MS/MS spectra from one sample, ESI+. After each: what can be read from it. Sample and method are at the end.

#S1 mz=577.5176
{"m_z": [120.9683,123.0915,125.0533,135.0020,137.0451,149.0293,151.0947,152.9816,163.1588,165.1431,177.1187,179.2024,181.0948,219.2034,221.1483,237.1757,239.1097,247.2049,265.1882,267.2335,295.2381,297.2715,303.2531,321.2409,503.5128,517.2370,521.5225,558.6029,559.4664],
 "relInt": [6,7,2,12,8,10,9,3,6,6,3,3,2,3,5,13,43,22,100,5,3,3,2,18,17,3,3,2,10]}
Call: Composition C37H69O4+; not identified further. A better scan would help confirm this. Some main peaks are unassigned, so the spectrum may be mixed. Observed at 16.7 min.

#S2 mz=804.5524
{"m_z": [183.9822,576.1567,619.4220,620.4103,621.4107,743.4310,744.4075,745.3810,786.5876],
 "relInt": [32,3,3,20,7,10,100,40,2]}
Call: Tentative composition C46H79NO8P+. Some main peaks are unassigned, so the spectrum may be mixed. Observed at 16.7 min.

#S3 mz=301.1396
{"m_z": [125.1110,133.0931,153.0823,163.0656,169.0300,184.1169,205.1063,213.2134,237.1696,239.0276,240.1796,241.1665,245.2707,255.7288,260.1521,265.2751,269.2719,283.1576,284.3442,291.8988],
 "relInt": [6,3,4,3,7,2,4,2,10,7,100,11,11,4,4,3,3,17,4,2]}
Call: Composition C16H22NaO4+; not identified further. Another ion of the same compound would help confirm this. Observed at 16.9 min.

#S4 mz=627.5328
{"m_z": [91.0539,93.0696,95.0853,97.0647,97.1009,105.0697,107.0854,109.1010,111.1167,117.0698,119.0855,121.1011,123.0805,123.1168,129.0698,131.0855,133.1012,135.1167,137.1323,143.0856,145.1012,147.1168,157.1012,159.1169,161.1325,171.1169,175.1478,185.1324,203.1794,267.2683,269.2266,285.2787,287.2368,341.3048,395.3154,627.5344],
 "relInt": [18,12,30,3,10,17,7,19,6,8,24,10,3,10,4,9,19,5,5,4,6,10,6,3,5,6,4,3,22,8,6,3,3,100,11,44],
 "assignment": ["C7H7+","C7H9+","C7H11+","","C7H13+","C8H9+","C8H11+","C8H13+","C8H15+","C9H9+","C9H11+","C9H13+","","C9H15+","","C10H11+","C10H13+","C10H15+","C10H17+","","C11H13+","C11H15+","C12H13+","","C12H17+","C13H15+","C13H19+","","C15H23+","C18H35O+","C20H29+","","","C21H41O3+","C24H43O4+","C41H71O4+ (precursor)"]}
Call: Tentative composition C41H71O4+. Observed at 16.9 min.

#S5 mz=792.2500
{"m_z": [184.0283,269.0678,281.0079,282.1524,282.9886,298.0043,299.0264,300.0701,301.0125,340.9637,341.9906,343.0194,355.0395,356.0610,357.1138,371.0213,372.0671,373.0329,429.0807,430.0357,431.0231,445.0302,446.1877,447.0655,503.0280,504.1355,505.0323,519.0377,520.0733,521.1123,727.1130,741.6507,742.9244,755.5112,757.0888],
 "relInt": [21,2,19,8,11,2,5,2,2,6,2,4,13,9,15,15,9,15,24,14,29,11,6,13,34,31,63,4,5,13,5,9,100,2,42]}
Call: Likely siloxane background ion. A better scan would help confirm this. Observed at 17.0 min.

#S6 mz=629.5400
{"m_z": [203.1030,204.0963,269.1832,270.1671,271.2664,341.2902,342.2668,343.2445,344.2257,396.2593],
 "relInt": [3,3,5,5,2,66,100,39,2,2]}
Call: Tentative composition C41H71O4+. The selected precursor is its M+2 isotope peak. Observed at 17.0 min.

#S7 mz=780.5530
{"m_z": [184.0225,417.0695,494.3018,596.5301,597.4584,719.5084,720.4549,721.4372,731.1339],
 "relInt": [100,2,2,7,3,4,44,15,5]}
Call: Tentative composition C44H79NO8P+. Observed at 17.1 min.

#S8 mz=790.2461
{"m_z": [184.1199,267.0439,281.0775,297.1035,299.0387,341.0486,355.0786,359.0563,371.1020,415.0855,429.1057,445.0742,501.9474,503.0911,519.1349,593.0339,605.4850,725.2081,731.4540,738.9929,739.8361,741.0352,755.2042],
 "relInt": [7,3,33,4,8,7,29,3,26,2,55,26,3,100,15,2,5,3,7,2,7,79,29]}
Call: Likely siloxane background ion. A better scan would help confirm this. Observed at 17.1 min.

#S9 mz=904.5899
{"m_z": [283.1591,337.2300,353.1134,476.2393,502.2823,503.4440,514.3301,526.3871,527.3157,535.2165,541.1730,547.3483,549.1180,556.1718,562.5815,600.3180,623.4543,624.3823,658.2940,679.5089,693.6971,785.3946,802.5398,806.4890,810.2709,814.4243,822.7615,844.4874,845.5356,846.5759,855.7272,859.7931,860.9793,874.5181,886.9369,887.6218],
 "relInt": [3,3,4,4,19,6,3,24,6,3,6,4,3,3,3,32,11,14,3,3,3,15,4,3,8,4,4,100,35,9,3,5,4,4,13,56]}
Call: Tentative composition C47H87NO13P+. A better scan would help confirm this. Observed at 17.1 min.

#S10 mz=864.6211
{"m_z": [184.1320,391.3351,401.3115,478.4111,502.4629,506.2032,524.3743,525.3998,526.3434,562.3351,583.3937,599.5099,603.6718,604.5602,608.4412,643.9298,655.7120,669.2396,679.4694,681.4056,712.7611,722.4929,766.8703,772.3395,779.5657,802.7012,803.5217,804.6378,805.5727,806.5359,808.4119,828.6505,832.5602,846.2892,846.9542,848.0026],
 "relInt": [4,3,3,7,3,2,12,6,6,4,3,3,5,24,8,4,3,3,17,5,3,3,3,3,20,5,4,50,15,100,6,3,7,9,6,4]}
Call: Tentative composition C46H90NO11S+. A better scan would help confirm this. Observed at 17.3 min.

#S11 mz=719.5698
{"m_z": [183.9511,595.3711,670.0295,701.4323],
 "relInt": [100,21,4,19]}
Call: Tentative composition C39H80N2O7P+. A better scan would help confirm this. Observed at 17.4 min.

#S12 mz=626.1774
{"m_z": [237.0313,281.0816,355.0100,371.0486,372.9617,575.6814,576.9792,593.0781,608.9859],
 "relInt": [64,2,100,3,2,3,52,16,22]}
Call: Likely siloxane background ion. A better scan would help confirm this. Observed at 17.5 min.

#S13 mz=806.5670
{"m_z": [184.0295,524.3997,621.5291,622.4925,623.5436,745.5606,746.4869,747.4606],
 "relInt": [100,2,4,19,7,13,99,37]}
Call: Tentative composition C46H81NO8P+. Observed at 17.6 min.

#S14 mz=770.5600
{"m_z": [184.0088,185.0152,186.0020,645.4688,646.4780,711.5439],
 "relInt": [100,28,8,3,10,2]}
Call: Tentative composition C43H79NO8P+. The selected precursor is its M+2 isotope peak. Observed at 17.6 min.

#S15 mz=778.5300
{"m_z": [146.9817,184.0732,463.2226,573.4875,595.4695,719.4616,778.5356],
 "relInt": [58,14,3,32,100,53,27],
 "assignment": ["C2H5NaO4P+","","","C37H65O4+","","C39H69NaO8P+ (C3H9N lost)","C42H78NNaO8P+ (precursor)"]}
Call: Tentative composition C42H78NNaO8P+. Likely class: Glycerophospholipids. Observed at 17.6 min.

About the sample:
Source: Homo sapiens
Acquired on: LTQ Velos ETD
Study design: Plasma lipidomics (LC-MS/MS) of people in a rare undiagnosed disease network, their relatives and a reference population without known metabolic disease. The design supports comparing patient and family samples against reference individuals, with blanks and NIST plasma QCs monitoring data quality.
Method: LC-MS/MS lipidomics positive mode
Clinical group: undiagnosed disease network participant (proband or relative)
Material: blood plasma
Dataset: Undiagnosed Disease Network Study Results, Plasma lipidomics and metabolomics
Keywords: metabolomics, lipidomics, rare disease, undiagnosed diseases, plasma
